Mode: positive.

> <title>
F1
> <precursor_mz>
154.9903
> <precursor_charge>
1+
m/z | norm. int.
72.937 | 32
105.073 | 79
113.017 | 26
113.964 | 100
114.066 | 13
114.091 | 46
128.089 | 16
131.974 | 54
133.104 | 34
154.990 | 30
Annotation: Unassigned. RT 4.9 min.

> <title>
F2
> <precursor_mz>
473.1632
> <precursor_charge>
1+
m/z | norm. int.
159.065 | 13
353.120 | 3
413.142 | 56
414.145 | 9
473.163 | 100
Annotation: Peaks explained: 413.142 C17H26NaO10+, 353.120 C15H22NaO8+, 159.065 C7H11O4+. Tentatively CC(=O)OCC(COC(C)=O)OCC(COC(COC(C)=O)COC(C)=O)OC(C)=O or a related isomer (C19H30O12, [M+Na]+). Likely class: Carboxylic acids and derivatives. RT 4.9 min.
Possible structures for C19H30O12 [M+Na]+ (probability): CC(=O)OCC(COC(C)=O)OCC(COC(COC(C)=O)COC(C)=O)OC(C)=O 0.23; CC(=O)OCC(COCC(COC(C)=O)OC(COC(C)=O)COC(C)=O)OC(C)=O 0.12; CC(=O)OCC(COCC(COCC(COC(C)=O)OC(C)=O)OC(C)=O)OC(C)=O (in silico) 0.03; CC(=O)OCC(COCC(COC(C)=O)OC(C)=O)OCC(COC(C)=O)OC(C)=O (in silico) 0.03; not listed 0.59

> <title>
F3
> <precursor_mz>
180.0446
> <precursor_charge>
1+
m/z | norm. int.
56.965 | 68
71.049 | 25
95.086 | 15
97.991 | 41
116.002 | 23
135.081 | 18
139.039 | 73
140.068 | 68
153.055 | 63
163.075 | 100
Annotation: Unassigned. RT 4.9 min.

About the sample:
MS platform: Q Exactive
Preparation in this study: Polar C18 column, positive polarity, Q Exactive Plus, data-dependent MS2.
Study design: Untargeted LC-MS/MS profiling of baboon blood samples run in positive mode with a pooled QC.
Run type: pooled QC
Method: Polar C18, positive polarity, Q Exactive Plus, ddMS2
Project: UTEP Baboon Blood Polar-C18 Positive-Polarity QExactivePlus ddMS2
